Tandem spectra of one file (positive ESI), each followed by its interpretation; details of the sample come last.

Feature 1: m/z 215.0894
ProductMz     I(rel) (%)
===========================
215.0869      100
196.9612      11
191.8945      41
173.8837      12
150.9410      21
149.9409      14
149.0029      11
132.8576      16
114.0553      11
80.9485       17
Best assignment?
No formula scored well. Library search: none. It comes off at 1.2 min.

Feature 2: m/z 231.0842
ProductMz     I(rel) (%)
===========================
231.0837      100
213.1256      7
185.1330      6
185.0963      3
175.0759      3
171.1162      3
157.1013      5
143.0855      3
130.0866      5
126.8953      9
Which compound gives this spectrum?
By mass alone: 157.1013 C12H13+, 143.0855 C11H11+. No formula scored well. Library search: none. It comes off at 1.2 min.

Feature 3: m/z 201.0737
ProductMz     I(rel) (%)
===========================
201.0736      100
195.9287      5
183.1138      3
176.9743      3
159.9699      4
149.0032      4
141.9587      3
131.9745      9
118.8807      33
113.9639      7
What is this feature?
Best ion formula, uncertain: C7H14NaO5+. A better scan would help confirm this. It comes off at 1.2 min.

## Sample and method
Source given for the study: environmental samples
Mass spectrometer: Q Exactive
Preparation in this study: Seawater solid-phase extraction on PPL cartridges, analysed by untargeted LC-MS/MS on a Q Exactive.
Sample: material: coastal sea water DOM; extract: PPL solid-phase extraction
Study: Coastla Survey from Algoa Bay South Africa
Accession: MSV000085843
